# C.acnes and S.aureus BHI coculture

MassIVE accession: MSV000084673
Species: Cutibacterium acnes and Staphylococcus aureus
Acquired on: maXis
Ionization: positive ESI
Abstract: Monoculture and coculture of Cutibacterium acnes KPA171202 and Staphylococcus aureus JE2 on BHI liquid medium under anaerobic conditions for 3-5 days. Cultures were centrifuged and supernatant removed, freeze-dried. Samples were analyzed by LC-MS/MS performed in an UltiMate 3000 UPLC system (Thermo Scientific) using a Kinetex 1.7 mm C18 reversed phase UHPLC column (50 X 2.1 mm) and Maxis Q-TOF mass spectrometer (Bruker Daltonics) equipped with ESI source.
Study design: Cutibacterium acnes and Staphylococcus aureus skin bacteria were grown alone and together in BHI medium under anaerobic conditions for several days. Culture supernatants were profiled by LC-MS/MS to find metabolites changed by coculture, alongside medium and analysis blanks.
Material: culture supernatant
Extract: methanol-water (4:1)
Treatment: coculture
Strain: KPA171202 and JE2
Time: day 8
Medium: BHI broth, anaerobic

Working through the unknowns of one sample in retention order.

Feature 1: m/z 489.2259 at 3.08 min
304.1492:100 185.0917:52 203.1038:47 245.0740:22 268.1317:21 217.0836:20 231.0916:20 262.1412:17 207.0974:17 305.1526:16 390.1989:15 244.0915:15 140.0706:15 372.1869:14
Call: Fragments with one fitting formula: 140.0706 C7H10NO2+.

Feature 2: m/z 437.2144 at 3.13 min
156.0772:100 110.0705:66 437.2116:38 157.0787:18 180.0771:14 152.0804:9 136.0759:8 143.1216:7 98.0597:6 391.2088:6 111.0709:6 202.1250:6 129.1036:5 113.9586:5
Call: Fragments with one fitting formula: 152.0804 C7H10N3O+, 110.0705 C5H8N3+, 98.0597 C5H8NO+. Commonly read as 110.0705 (histidine immonium), though other structures fit.

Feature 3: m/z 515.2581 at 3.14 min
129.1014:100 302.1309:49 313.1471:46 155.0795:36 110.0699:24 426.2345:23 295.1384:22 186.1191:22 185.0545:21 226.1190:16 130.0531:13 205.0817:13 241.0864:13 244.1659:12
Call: Fragments with one fitting formula: 129.1014 C6H13N2O+.

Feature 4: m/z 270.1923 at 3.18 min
211.1434:100[C11H19N2O2+ (CH5N3 lost)] 183.1487:58[C10H19N2O+ (C2H5N3O lost)] 270.1924:14[C12H24N5O2+ precursor] 98.0595:12[C5H8NO+] 212.1481:11 141.1019:11[C7H13N2O+] 138.1290:11 184.1552:8[C8H18N5+ (C4H6O2 lost)] 166.1235:8 253.1657:5[C12H21N4O2+ (NH3 lost)] 113.1060:5[C6H13N2+] 110.0720:4 112.0877:2 210.1586:2
Call: Tentatively cyclo(L-Leu-Arg), CC(C)CC1NC(=O)C(CCCNC(=N)N)NC1=O or a related isomer (C12H23N5O2, [M+H]+). Likely class: Carboxylic acids and derivatives. Estimated probability 0.51.
Structure candidates for C12H23N5O2 [M+H]+, most likely first: cyclo(L-Leu-Arg), CC(C)CC1NC(=O)C(CCCNC(=N)N)NC1=O: 0.36 | CCC(C)C1NC(=O)C(CCCNC(=N)N)NC1=O (in silico): 0.08 | none of these: 0.56

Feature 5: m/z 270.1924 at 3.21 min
211.1435:100[C11H19N2O2+ (CH5N3 lost)] 183.1486:65[C10H19N2O+ (C2H5N3O lost)] 270.1916:21[C12H24N5O2+ precursor] 212.1465:13 98.0599:12[C5H8NO+] 141.1011:8[C7H13N2O+] 166.1204:6 184.1513:5 113.1064:5[C6H13N2+] 138.1277:5[C9H16N+] 253.1661:4 210.1592:3
Call: Tentatively cyclo(L-Leu-Arg), CC(C)CC1NC(=O)C(CCCNC(=N)N)NC1=O or a related isomer (C12H23N5O2, [M+H]+). Likely class: Carboxylic acids and derivatives. Estimated probability 0.51.
Structure candidates for C12H23N5O2 [M+H]+, most likely first: cyclo(L-Leu-Arg), CC(C)CC1NC(=O)C(CCCNC(=N)N)NC1=O: 0.36 | CCC(C)C1NC(=O)C(CCCNC(=N)N)NC1=O (in silico): 0.08 | none of these: 0.56

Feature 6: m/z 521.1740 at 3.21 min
217.0814:100[C8H13N2O5+] 259.0924:75[C10H15N2O6+] 245.0757:67[C9H13N2O6+] 241.0813:58[C10H13N2O5+] 148.0598:27[C5H10NO4+] 199.0717:24 213.0894:23[C14H13O2+] 102.0543:20[C4H8NO2+] 195.0785:13[C12H9N3+•] 228.0515:13[C12H8N2O3+•] 182.0441:13[C8H8NO4+] 260.0905:12[C14H14NO4+] 130.0543:11 171.0754:11[C7H11N2O3+]
Call: C19H29N4O13+; most likely C19H28N4O13 as [M+H]+. No structure assigned. Estimated probability 0.84.
Structure candidates for C19H28N4O13 [M+H]+, most likely first: NC(CC(=O)O)C(=O)NC(CCC(=O)O)C(=O)NC(CCC(=O)O)C(=O)NC(CCC(=O)O)C(=O)O (in silico): 0.09 | NC(CC(=O)O)C(=O)NC(CCC(=O)O)C(=O)NC(CCC(=O)NC(CCC(=O)O)C(=O)O)C(=O)O (in silico): 0.03 | none of these: 0.88

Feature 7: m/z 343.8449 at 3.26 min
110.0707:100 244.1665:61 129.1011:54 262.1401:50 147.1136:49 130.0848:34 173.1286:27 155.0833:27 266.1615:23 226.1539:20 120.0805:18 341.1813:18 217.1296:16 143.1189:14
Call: Fragments with one fitting formula: 120.0805 C8H10N+, 110.0707 C5H8N3+. Commonly read as 120.0805 (phenylalanine immonium), 110.0707 (histidine immonium), though other structures fit.

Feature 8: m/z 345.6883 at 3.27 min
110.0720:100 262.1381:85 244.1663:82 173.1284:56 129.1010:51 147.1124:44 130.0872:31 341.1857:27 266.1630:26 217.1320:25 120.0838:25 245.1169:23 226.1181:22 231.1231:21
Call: Unassigned.
